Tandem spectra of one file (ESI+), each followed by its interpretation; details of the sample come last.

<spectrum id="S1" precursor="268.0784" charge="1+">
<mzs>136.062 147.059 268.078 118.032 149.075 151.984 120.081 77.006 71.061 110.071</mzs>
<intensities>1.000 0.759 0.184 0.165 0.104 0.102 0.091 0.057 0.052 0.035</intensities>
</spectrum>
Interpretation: C8H18N3O3S2+; most likely C8H17N3O3S2 as [M+H]+. No structure assigned. Class: Carboxylic acids and derivatives. RT 0.5 min.
Fragment ions: 71.061 C3H7N2+ (C5H11NO3S2 lost); 77.006 C2H5OS+ (C6H13N3O2S lost); 118.032 C4H8NOS+ (C4H10N2O2S lost); 120.081 C8H10N+ (H8N2O3S2 lost); 147.059 C5H11N2OS+ (C3H7NO2S lost); 149.075 C5H13N2OS+ (C3H5NO2S lost); 151.984 C3H6NO2S2+ (C5H12N2O lost); 268.078 C8H18N3O3S2+ (precursor)
Chance of each structure for C8H17N3O3S2 [M+H]+: 21% NCCC(=O)NCCSSCC(N)C(=O)O (in silico); 79% not listed

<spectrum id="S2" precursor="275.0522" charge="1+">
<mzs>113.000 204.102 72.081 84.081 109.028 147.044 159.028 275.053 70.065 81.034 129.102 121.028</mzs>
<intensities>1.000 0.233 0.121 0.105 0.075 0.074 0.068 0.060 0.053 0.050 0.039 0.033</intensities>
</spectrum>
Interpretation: Neutral losses: C6H10O5 to 113.000. Low-mass fragments fit 109.028 C6H5O2+, 72.081 C4H10N+, 70.065 C4H8N+. RT 0.4 min.

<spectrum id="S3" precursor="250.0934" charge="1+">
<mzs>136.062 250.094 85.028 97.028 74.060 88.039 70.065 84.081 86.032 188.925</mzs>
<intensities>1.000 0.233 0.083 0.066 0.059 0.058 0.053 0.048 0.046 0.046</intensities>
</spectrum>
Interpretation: The ion is C10H12N5O3+. RT 0.4 min.
Fragment ions: 70.065 C4H8N+ (C6H4N4O3 lost); 74.060 C3H8NO+ (C7H4N4O2 lost); 85.028 C4H5O2+ (C6H7N5O lost); 88.039 C3H6NO2+ (C7H6N4O lost); 97.028 C5H5O2+ (C5H7N5O lost); 136.062 C5H6N5+ (C5H6O3 lost); 250.094 C10H12N5O3+ (precursor)
Chance of each structure: 30% Adenosine, Nc1ncnc2c1ncn2C1OC(CO)C(O)C1O as [M+H-H2O]+; 7% Nc1ncnc2c1ncn2C1OC(CO)=CC1O as [M+H]+; 5% 5-(6-aminopurin-9-yl)-3-hydroxyoxolane-2-carbaldehyde, Nc1ncnc2c1ncn2C1CC(O)C(C=O)O1 as [M+H]+; 58% not listed

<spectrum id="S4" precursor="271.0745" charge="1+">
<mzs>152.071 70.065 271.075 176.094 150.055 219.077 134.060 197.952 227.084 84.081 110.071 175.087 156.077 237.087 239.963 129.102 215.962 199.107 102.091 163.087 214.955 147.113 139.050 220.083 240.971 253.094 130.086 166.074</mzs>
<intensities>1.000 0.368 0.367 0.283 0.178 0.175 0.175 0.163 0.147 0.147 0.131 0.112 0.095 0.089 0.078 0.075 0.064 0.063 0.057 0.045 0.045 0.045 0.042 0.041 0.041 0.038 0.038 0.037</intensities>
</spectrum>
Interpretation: C11H15N2O4S+; most likely C11H14N2O4S as [M+H]+. No structure assigned. This scan alone may not settle the call. RT 0.4 min.
Fragment ions: 70.065 C4H8N+; 84.081 C5H10N+ (C6H5NO4S lost); 102.091 C5H12NO+ (C6H3NO3S lost); 134.060 C8H8NO+ (C3H7NO3S lost); 139.050 C6H7N2O2+ (C5H8O2S lost); 150.055 C8H8NO2+ (C3H7NO2S lost); 152.071 C8H10NO2+ (C3H5NO2S lost); 163.087 C9H11N2O+ (C2H4O3S lost); 175.087 C10H11N2O+ (CH4O3S lost); 176.094 C10H12N2O+•; 199.107 C9H15N2O3+ (C2OS lost); 219.077 C11H11N2O3+ (H4OS lost); 227.084 C10H15N2O2S+ (CO2 lost); 237.087 C11H13N2O4+ (H2S lost); 271.075 C11H15N2O4S+ (precursor)
Chance of each structure for C11H14N2O4S [M+H]+: 17% Cc1ncc(CO)c(C2NC(C(=O)O)CS2)c1O; 3% Cc1ncc(CO)c(C=NC(CS)C(=O)O)c1O (in silico); 80% not listed

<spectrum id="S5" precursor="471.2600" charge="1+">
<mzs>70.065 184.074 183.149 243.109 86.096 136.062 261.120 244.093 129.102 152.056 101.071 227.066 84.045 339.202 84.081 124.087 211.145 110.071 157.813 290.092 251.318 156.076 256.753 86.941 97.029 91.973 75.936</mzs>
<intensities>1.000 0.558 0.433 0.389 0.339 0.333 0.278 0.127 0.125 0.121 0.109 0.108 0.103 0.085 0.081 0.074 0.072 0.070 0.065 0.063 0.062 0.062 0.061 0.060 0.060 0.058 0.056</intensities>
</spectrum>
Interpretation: Low-mass fragments fit 136.062 C5H6N5+, 129.102 C6H13N2O+, 110.071 C5H8N3+, 101.071 C4H9N2O+, 97.029 C5H5O2+, 86.096 C5H12N+, 84.081 C5H10N+, 84.045 C4H6NO+, 70.065 C4H8N+. RT 0.4 min.

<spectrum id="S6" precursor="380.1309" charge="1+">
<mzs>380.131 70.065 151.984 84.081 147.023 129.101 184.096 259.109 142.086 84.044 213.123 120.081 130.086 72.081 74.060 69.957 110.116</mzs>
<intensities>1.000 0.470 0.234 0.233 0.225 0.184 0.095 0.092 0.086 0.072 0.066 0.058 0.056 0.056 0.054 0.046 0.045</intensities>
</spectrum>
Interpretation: Low-mass fragments fit 142.086 C7H12NO2+, 130.086 C6H12NO2+, 120.081 C8H10N+, 84.081 C5H10N+, 84.044 C4H6NO+, 74.060 C3H8NO+, 72.081 C4H10N+, 70.065 C4H8N+. RT 0.4 min.

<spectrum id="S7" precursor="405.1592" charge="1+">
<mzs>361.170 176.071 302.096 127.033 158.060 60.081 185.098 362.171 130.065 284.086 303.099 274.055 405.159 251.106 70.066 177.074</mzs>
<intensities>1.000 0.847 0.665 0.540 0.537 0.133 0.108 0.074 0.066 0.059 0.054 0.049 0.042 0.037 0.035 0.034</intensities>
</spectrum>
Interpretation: Neutral losses: CO2 to 361.170. Formula candidates: C19H25N4O4S+ (91% of fragment height). If right, neutral C19H24N4O4S, [M+H]+. Assuming C19H25N4O4S+: fragments: 361.170 C18H25N4O2S+, 302.096 C15H16N3O2S+, 284.086 C15H14N3OS+, 176.071 C10H10NO2+, 158.060 C10H8NO+, 130.065 C9H8N+, 127.033 C5H7N2S+, 60.081 C3H10N+. RT 0.5 min.

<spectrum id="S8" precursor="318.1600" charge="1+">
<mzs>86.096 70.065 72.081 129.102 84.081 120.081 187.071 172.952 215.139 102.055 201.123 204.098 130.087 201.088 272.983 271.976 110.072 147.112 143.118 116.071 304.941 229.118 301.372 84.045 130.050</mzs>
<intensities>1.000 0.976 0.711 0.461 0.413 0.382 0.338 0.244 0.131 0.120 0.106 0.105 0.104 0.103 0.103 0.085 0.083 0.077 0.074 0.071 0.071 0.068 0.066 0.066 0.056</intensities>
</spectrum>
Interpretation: Low-mass fragments fit 147.112 C6H15N2O2+, 130.087 C6H12NO2+, 129.102 C6H13N2O+, 120.081 C8H10N+, 116.071 C5H10NO2+, 102.055 C4H8NO2+, 86.096 C5H12N+, 84.081 C5H10N+, 84.045 C4H6NO+, 72.081 C4H10N+, 70.065 C4H8N+. RT 0.4 min.

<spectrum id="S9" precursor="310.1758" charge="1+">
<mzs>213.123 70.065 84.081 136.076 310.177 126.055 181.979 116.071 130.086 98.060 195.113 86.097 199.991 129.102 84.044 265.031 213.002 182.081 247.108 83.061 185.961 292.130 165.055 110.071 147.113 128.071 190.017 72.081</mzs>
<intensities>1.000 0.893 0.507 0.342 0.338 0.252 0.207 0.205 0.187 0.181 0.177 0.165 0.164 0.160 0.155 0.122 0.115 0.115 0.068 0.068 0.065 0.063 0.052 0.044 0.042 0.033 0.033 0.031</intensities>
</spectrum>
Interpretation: Tentatively Pro-Pro-Pro, O=C(O)C1CCCN1C(=O)C1CCCN1C(=O)C1CCCN1 or a related isomer (C15H23N3O4, [M+H]+). Class: Polypeptides. This scan alone may not settle the call. RT 0.4 min.
Fragment ions: 70.065 C4H8N+; 83.061 C4H7N2+; 84.044 C4H6NO+; 84.081 C5H10N+; 86.097 C5H12N+; 98.060 C5H8NO+; 110.071 C5H8N3+; 116.071 C5H10NO2+ (C10H14N2O2 lost); 126.055 C6H8NO2+ (C9H16N2O2 lost); 129.102 C6H13N2O+ (C9H11NO3 lost); 130.086 C6H12NO2+ (C9H12N2O2 lost); 136.076 C8H10NO+ (C7H14N2O3 lost); 147.113 C6H15N2O2+ (C9H9NO2 lost); 165.055 C9H9O3+ (C6H15N3O lost); 182.081 C9H12NO3+ (C6H12N2O lost); 195.113 C10H15N2O2+ (C5H9NO2 lost); 213.123 C10H17N2O3+ (C5H7NO lost); 247.108 C13H15N2O3+ (C2H9NO lost); 310.177 C15H24N3O4+ (precursor)
Chance of each structure for C15H23N3O4 [M+H]+: 66% Pro-Pro-Pro, O=C(O)C1CCCN1C(=O)C1CCCN1C(=O)C1CCCN1; 34% not listed

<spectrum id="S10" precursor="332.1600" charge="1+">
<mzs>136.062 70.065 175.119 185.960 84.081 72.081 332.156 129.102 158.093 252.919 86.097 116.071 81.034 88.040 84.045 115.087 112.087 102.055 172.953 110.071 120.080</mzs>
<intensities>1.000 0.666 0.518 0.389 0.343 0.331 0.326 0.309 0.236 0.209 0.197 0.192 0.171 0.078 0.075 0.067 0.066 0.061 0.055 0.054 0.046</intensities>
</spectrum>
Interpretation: Best ion formula, uncertain: C17H22N3O4+. Another ion of the same compound would help confirm this. RT 0.4 min.
Fragment ions: 70.065 C4H8N+; 72.081 C4H10N+; 81.034 C5H5O+; 84.045 C4H6NO+; 84.081 C5H10N+; 86.097 C5H12N+; 88.040 C3H6NO2+; 102.055 C4H8NO2+; 110.071 C5H8N3+; 112.087 C5H10N3+; 115.087 C5H11N2O+; 116.071 C5H10NO2+; 120.080 C8H10N+; 129.102 C6H13N2O+; 158.093 C6H12N3O2+ (C11H10O2 lost)

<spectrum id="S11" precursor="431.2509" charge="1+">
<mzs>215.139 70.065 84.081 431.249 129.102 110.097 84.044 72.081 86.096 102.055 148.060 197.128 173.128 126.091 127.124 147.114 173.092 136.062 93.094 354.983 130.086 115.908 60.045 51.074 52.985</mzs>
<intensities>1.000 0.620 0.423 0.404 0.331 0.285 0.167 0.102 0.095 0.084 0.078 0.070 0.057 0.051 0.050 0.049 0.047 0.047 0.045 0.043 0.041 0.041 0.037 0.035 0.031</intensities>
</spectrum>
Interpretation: Best ion formula, uncertain: C19H35N4O7+. Possibly formed in the source. RT 0.4 min.
Fragment ions: 70.065 C4H8N+; 72.081 C4H10N+; 84.044 C4H6NO+; 84.081 C5H10N+; 86.096 C5H12N+; 102.055 C4H8NO2+; 110.097 C7H12N+; 126.091 C7H12NO+; 127.124 C7H15N2+; 129.102 C6H13N2O+; 130.086 C6H12NO2+; 147.114 C6H15N2O2+; 148.060 C5H10NO4+; 173.092 C7H13N2O3+; 173.128 C8H17N2O2+; 215.139 C10H19N2O3+; 431.249 C19H35N4O7+ (precursor)

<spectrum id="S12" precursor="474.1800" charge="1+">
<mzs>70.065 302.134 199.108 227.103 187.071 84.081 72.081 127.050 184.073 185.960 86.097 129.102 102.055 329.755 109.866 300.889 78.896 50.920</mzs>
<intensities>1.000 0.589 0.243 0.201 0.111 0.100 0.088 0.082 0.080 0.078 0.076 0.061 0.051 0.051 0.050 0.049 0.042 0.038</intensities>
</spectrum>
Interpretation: Low-mass fragments fit 127.050 C5H7N2O2+, 102.055 C4H8NO2+, 86.097 C5H12N+, 84.081 C5H10N+, 72.081 C4H10N+, 70.065 C4H8N+. Formula candidates: C22H28N5O5S+ (83% of fragment height). RT 0.4 min.

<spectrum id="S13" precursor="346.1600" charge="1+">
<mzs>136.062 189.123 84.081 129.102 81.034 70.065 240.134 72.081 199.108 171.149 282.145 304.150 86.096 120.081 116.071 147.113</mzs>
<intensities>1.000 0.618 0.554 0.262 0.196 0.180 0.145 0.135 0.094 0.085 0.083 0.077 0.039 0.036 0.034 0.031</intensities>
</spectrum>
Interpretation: C14H24N3O7+; most likely C14H23N3O7 as [M+H]+. No structure assigned. RT 0.4 min.
Fragment ions: 70.065 C4H8N+; 72.081 C4H10N+; 81.034 C5H5O+; 84.081 C5H10N+; 129.102 C6H13N2O+; 171.149 C9H19N2O+ (C5H5NO6 lost); 189.123 C8H17N2O3+ (C6H7NO4 lost); 199.108 C9H15N2O3+ (C5H9NO4 lost); 240.134 C11H18N3O3+ (C3H6O4 lost); 282.145 C13H20N3O4+ (CH2O2 + H2O lost); 304.150 C12H22N3O6+ (C2H2O lost)
Chance of each structure for C14H23N3O7 [M+H]+: 11% CC(=O)NCCCCC(NC(=O)C(CC(=O)O)NC(C)=O)C(=O)O (in silico); 3% CC(=O)NC(CCCCNC(=O)CC(NC(C)=O)C(=O)O)C(=O)O (in silico); 86% not listed

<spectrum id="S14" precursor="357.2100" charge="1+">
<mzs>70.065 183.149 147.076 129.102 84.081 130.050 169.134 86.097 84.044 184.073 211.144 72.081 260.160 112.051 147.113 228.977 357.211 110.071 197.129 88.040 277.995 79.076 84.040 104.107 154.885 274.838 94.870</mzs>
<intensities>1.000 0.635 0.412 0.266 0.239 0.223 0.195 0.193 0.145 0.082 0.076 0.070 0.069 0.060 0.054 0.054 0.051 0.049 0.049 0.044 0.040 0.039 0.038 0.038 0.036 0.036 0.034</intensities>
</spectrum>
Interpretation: Low-mass fragments fit 169.134 C9H17N2O+, 147.113 C6H15N2O2+, 147.076 C5H11N2O3+, 130.050 C5H8NO3+, 129.102 C6H13N2O+, 112.051 C4H6N3O+, 86.097 C5H12N+, 84.081 C5H10N+, 84.044 C4H6NO+, 72.081 C4H10N+, 70.065 C4H8N+. RT 0.4 min.

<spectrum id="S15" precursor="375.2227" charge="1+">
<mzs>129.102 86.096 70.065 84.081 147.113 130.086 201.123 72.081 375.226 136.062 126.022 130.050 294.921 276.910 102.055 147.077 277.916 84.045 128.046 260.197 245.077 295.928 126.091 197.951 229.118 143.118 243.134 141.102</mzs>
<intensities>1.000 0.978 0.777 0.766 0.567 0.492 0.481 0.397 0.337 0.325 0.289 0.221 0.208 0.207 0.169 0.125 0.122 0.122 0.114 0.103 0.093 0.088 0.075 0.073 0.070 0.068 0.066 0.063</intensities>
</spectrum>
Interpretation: C16H31N4O6+; most likely C16H30N4O6 as [M+H]+. No structure assigned. This scan alone may not settle the call. RT 0.4 min.
Fragment ions: 70.065 C4H8N+; 72.081 C4H10N+; 84.045 C4H6NO+; 84.081 C5H10N+; 86.096 C5H12N+; 102.055 C4H8NO2+; 126.091 C7H12NO+; 128.046 C4H6N3O2+; 129.102 C6H13N2O+; 130.050 C5H8NO3+; 130.086 C6H12NO2+; 141.102 C7H13N2O+; 143.118 C7H15N2O+; 147.077 C5H11N2O3+; 147.113 C6H15N2O2+; 201.123 C9H17N2O3+ (C7H14N2O3 lost); 229.118 C10H17N2O4+ (C6H14N2O2 lost); 243.134 C11H19N2O4+ (C5H12N2O2 lost); 245.077 C9H13N2O6+ (C7H18N2 lost); 260.197 C12H26N3O3+ (C4H5NO3 lost); 375.226 C16H31N4O6+ (precursor)

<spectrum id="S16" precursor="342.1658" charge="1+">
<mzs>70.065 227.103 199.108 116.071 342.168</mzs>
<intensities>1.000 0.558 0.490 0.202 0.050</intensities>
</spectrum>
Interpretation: Likely Pro-Glu-Pro, O=C(O)CCC(NC(=O)C1CCCN1)C(=O)N1CCCC1C(=O)O or a close isomer (C15H23N3O6, [M+H]+). Class: Polypeptides. RT 0.4 min.
Fragment ions: 70.065 C4H8N+; 116.071 C5H10NO2+; 199.108 C9H15N2O3+ (C6H9NO3 lost); 227.103 C10H15N2O4+ (C5H9NO2 lost); 342.168 C15H24N3O6+ (precursor)
Chance of each structure for C15H23N3O6 [M+H]+: 73% Pro-Glu-Pro, O=C(O)CCC(NC(=O)C1CCCN1)C(=O)N1CCCC1C(=O)O; 27% not listed

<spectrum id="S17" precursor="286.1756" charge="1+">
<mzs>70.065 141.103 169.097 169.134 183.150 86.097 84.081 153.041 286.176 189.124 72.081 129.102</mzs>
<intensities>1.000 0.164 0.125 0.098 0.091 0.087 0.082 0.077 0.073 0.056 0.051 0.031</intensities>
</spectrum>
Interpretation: Tentatively Ala-Pro-Val, CC(N)C(=O)N1CCCC1C(=O)NC(C(=O)O)C(C)C or a related isomer (C13H23N3O4, [M+H]+). RT 0.5 min.
Fragment ions: 70.065 C4H8N+; 72.081 C4H10N+; 84.081 C5H10N+; 86.097 C5H12N+; 141.103 C7H13N2O+ (C6H11NO3 lost); 169.097 C8H13N2O2+ (C5H11NO2 lost); 169.134 C9H17N2O+ (C4H7NO3 lost); 183.150 C10H19N2O+ (C3H5NO3 lost); 189.124 C8H17N2O3+ (C5H7NO lost); 286.176 C13H24N3O4+ (precursor)
Chance of each structure for C13H23N3O4 [M+H]+: 59% Ala-Pro-Val, CC(N)C(=O)N1CCCC1C(=O)NC(C(=O)O)C(C)C; 41% not listed

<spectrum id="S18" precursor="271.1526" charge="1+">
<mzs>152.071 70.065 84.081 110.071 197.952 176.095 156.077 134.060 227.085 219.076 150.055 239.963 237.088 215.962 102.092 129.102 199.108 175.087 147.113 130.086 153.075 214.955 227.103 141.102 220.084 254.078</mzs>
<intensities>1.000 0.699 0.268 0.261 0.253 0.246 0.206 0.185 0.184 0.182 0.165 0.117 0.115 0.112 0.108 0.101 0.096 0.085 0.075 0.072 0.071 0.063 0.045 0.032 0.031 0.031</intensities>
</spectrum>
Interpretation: Low-mass fragments fit 156.077 C6H10N3O2+, 147.113 C6H15N2O2+, 110.071 C5H8N3+, 102.092 C5H12NO+, 84.081 C5H10N+, 70.065 C4H8N+. RT 0.4 min.

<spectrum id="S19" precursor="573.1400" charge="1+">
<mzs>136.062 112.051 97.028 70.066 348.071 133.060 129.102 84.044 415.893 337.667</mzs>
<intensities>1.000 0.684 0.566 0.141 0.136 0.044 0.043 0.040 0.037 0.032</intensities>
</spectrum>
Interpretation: Low-mass fragments fit 136.062 C5H6N5+, 112.051 C4H6N3O+, 97.028 C5H5O2+, 70.066 C4H8N+. RT 0.4 min.

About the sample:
Sample origin: Mus musculus
Mass spectrometer: Q Exactive
Sample: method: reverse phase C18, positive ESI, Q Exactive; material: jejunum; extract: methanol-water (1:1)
Dataset: ABX 3D Mouse Plates 1-16
Keywords: 3DMouse
